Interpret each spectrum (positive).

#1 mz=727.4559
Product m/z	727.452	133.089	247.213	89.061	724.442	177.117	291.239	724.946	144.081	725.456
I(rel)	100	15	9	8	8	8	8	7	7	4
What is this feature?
Best ion formula, uncertain: C37H68NaO12+. This ion alone may not settle the call. RT = 7.0 min

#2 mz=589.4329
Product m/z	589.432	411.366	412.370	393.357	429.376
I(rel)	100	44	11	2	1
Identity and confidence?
Best ion formula, uncertain: C30H62NaO9+. This ion alone may not settle the call. RT = 8.1 min

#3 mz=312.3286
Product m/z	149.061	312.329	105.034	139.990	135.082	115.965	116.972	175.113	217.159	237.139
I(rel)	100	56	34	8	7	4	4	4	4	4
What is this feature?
Best ion formula, uncertain: C20H42NO+. A better scan would help confirm this. RT = 8.9 min

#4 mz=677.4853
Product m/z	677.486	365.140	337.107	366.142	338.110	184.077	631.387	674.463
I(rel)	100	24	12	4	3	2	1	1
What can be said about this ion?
Best ion formula, uncertain: C34H70NaO11+. This ion alone may not settle the call. RT = 7.8 min

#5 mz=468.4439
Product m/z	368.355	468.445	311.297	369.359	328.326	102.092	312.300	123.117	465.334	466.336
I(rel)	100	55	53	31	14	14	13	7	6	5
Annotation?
Tentatively CCCCCCCCCCCCCCCCCC(=O)OCCN1C(C)(C)CC(O)CC1(C)C or a related isomer (C29H57NO3, [M+H]+). RT = 8.7 min.
Peak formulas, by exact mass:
m/z 102.092 C5H12NO+
m/z 123.117 C9H15+
m/z 311.297 C20H39O2+
m/z 368.355 C23H46NO2+
m/z 468.445 C29H58NO3+ precursor
Possible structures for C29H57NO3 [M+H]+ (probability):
CCCCCCCCCCCCCCCCCC(=O)OCCN1C(C)(C)CC(O)CC1(C)C, p=68%
something else, p=32%

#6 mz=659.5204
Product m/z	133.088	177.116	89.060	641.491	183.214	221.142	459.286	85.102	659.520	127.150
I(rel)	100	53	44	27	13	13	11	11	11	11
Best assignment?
Best ion formula, uncertain: C39H72NaO6+. RT = 7.3 min.
Peak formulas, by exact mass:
m/z 85.102 C6H13+
m/z 127.150 C9H19+
m/z 659.520 C39H72NaO6+ precursor

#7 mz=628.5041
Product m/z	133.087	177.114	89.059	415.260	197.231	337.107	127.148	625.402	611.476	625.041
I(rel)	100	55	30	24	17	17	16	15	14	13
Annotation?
Best ion formula, uncertain: C32H70NO10+. A better scan would help confirm this. RT = 7.9 min.
Peak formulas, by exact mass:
m/z 89.059 C4H9O2+
m/z 127.148 C9H19+
m/z 133.087 C6H13O3+
m/z 177.114 C8H17O4+
m/z 611.476 C32H67O10+
Possible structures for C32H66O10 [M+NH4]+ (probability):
CCCCCCCCCCCCCCOCCOCCOCCOCCOCCOCCOCCOCCOCCO, p=30%
CCCCCCCCOCCOCCOCCOCCOCCOCCOCCOCCOCCOCCCCCC, p=4%
CCCCCCCOCCOCCOCCOCCOCCOCCOCCOCCOCCOCCCCCCC, p=3%
something else, p=63%

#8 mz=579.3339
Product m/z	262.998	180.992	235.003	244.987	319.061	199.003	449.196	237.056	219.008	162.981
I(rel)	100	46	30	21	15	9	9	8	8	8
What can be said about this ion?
Best ion formula, uncertain: C28H52O10P+. A better scan would help confirm this. RT = 8.2 min

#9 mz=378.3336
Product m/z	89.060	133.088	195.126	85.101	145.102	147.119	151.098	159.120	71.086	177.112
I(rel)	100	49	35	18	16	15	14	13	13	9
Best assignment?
Best ion formula, uncertain: C22H45NNaO2+. This ion alone may not settle the call. RT = 7.7 min

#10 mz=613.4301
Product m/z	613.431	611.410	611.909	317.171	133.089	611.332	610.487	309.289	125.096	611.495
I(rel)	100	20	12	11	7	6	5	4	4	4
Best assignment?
Ion formula C32H62NaO9+; adduct and structure open. This ion alone may not settle the call. RT = 8.5 min

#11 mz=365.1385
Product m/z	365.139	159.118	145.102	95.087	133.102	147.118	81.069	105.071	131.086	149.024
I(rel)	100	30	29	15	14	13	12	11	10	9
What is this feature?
Best ion formula, uncertain: C22H21O5+. RT = 8.8 min.
Peak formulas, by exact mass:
m/z 81.069 C6H9+
m/z 95.087 C7H11+
m/z 105.071 C8H9+
m/z 131.086 C10H11+
m/z 133.102 C10H13+
m/z 145.102 C11H13+
m/z 147.118 C11H15+
m/z 149.024 C8H5O3+
m/z 159.118 C12H15+
m/z 365.139 C22H21O5+ precursor

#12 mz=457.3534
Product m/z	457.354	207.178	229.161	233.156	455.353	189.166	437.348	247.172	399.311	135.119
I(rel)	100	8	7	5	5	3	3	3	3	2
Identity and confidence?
Best ion formula, uncertain: C24H50NaO6+. This ion alone may not settle the call. RT = 7.6 min

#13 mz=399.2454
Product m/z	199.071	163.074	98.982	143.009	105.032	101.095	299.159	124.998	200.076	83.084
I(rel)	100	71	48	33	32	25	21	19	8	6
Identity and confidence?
Likely Tri(butoxyethyl)phosphate, CCCCOCCOP(=O)(OCCOCCCC)OCCOCCCC (C18H39O7P, [M+H]+). Class: Organic phosphoric acids and derivatives. RT = 6.8 min.
Peak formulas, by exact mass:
m/z 101.095 C6H13O+
m/z 105.032 C7H5O+
m/z 143.009 C2H8O5P+
m/z 163.074 C10H11O2+
m/z 199.071 C6H16O5P+
m/z 299.159 C12H28O6P+
Possible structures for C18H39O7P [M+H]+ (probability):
Tri(butoxyethyl)phosphate, CCCCOCCOP(=O)(OCCOCCCC)OCCOCCCC, p=77%
tris[1-(2-methylpropoxy)ethyl] phosphate, CC(C)COC(C)OP(=O)(OC(C)OCC(C)C)OC(C)OCC(C)C, p=4%
tris[2-(2-methylpropoxy)ethyl] phosphate, CC(C)COCCOP(=O)(OCCOCC(C)C)OCCOCC(C)C, p=4%
something else, p=15%

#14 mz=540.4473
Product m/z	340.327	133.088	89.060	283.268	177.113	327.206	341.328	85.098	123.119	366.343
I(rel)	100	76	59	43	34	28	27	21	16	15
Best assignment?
Best ion formula, uncertain: C28H62NO8+. A better scan would help confirm this. RT = 7.8 min

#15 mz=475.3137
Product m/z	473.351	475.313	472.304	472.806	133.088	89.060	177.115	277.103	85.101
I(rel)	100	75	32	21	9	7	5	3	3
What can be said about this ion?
Best ion formula, uncertain: C27H43N2O5+. This spectrum alone may not be enough to confirm it. Some main peaks are unassigned, so the spectrum may be mixed. RT = 7.2 min

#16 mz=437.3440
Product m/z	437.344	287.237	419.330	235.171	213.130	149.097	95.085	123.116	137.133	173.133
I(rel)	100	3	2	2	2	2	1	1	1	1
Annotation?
Best ion formula, uncertain: C30H45O2+. RT = 8.9 min.
Peak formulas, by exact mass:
m/z 95.085 C7H11+
m/z 123.116 C9H15+
m/z 137.133 C10H17+
m/z 149.097 C10H13O+
m/z 173.133 C13H17+
m/z 213.130 C15H17O+
m/z 235.171 C15H23O2+
m/z 287.237 C20H31O+
m/z 419.330 C30H43O+
m/z 437.344 C30H45O2+ precursor

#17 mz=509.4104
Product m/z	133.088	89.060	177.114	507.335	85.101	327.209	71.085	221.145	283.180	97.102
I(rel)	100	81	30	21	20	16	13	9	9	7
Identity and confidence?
Best ion formula, uncertain: C27H57O8+. RT = 7.3 min.
Peak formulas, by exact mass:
m/z 71.085 C5H11+
m/z 85.101 C6H13+
m/z 97.102 C7H13+
Possible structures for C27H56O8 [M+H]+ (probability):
CCCCCCCCCCCCCOCCOCCOCCOCCOCCOCCOCCO, p=21%
CC(C)CCCCCCCCCCOCCOCCOCCOCCOCCOCCOCCO, p=4%
something else, p=75%

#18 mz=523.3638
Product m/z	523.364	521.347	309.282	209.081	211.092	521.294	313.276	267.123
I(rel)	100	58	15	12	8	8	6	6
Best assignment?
Best ion formula, uncertain: C28H52NaO7+. A better scan would help confirm this. RT = 8.6 min

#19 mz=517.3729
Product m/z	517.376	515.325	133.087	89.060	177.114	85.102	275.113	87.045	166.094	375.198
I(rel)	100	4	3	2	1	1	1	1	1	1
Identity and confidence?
Best ion formula, uncertain: C26H54NaO8+. This ion alone may not settle the call. RT = 7.1 min

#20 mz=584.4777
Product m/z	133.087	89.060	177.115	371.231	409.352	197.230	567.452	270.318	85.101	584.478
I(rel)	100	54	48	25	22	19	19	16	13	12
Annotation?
Best ion formula, uncertain: C30H66NO9+. A better scan would help confirm this. RT = 7.9 min.
Peak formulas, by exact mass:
m/z 85.101 C6H13+
m/z 89.060 C4H9O2+
m/z 133.087 C6H13O3+
m/z 270.318 C18H40N+
m/z 371.231 C16H35O9+
m/z 567.452 C30H63O9+
m/z 584.478 C30H66NO9+ precursor

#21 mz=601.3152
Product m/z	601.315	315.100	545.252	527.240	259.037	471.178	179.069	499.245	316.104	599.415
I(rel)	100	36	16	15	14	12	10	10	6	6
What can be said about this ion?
Ion C28H51NaO10P+, likely [M+Na]+ of C28H51O10P; structure open. A better scan would help confirm this. RT = 8.2 min.
Peak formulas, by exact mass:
m/z 471.178 C20H33NaO9P+
m/z 527.240 C24H41NaO9P+
m/z 545.252 C24H43NaO10P+
m/z 601.315 C28H51NaO10P+ precursor

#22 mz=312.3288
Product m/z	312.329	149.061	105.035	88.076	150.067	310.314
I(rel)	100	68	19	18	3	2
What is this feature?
Best ion formula, uncertain: C20H42NO+. A better scan would help confirm this. RT = 8.9 min

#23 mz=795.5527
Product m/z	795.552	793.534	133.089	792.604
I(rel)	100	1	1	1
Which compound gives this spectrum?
Best ion formula, uncertain: C39H80NaO14+. This ion alone may not settle the call. RT = 7.2 min

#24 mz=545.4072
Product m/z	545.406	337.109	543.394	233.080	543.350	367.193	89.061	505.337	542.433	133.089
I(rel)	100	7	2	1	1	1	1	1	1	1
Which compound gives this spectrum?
Best ion formula, uncertain: C28H58NaO8+. This ion alone may not settle the call. RT = 7.9 min

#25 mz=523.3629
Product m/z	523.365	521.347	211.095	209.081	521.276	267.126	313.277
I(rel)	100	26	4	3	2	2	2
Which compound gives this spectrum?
Best ion formula, uncertain: C28H52NaO7+. A better scan would help confirm this. RT = 8.6 min

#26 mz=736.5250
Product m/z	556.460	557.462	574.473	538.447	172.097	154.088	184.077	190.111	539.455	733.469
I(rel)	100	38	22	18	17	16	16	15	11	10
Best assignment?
Ion C38H74NO12+, likely [M+H]+ of C38H73NO12; structure open. RT = 8.3 min.
Peak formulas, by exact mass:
m/z 154.088 C8H12NO2+
m/z 172.097 C8H14NO3+
m/z 184.077 C12H10NO+
m/z 538.447 C32H60NO5+
m/z 556.460 C32H62NO6+
m/z 574.473 C32H64NO7+
Possible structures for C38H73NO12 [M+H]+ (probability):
CCCCCCCCCCCCCCCCCCCCCCC(O)C(=O)NC(COC1OC(CO)C(O)C(O)C1O)C(O)C(O)CCCC(=O)O (in silico), p=13%
something else, p=87%

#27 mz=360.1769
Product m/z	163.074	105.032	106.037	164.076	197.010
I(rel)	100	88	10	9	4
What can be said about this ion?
[M+NH4]+ of C20H22O5; best candidate, uncertain: Di(propylene glycol) dibenzoate, CC(COCC(C)OC(=O)c1ccccc1)OC(=O)c1ccccc1. RT = 6.6 min.
Peak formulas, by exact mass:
m/z 105.032 C7H5O+
m/z 163.074 C10H11O2+
Possible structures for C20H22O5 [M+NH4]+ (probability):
Di(propylene glycol) dibenzoate, CC(COCC(C)OC(=O)c1ccccc1)OC(=O)c1ccccc1, p=63%
2-(2-benzoyloxypropoxy)propyl benzoate, CC(COC(=O)c1ccccc1)OCC(C)OC(=O)c1ccccc1, p=14%
2-(1-benzoyloxypropan-2-yloxy)propyl benzoate, CC(COC(=O)c1ccccc1)OC(C)COC(=O)c1ccccc1, p=6%
3-(3-benzoyloxypropoxy)propyl benzoate, O=C(OCCCOCCCOC(=O)c1ccccc1)c1ccccc1, p=4%
something else, p=13%

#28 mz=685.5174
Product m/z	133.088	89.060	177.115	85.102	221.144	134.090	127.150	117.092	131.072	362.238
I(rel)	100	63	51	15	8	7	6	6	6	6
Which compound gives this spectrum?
Ion formula C35H73O12+; adduct and structure open. Some main peaks are unassigned, so the spectrum may be mixed. RT = 7.3 min

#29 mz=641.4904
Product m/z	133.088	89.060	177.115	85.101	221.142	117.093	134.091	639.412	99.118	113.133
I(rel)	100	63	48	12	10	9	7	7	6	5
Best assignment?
Best ion formula, uncertain: C33H69O11+. A better scan would help confirm this. RT = 7.3 min.
Peak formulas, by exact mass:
m/z 85.101 C6H13+
m/z 89.060 C4H9O2+
m/z 99.118 C7H15+
m/z 113.133 C8H17+
m/z 117.093 C6H13O2+
m/z 133.088 C6H13O3+
Possible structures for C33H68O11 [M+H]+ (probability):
C13-Alcohol-10-ethoxylate, CCCCCCCCCCCCCOCCOCCOCCOCCOCCOCCOCCOCCOCCOCCO, p=21%
something else, p=79%

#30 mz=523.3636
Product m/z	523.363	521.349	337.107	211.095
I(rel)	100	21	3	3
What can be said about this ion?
Best ion formula, uncertain: C28H52NaO7+. A better scan would help confirm this. RT = 8.6 min

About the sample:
Organism or sample type: Homo sapiens
Mass spectrometer: maXis
Preparation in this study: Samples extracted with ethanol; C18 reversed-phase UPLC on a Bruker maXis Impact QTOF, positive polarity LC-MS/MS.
Method: C18 RP-UPLC maXis Impact positive mode
Clinical group: healthy late preterm infant
Material: feces
Tags: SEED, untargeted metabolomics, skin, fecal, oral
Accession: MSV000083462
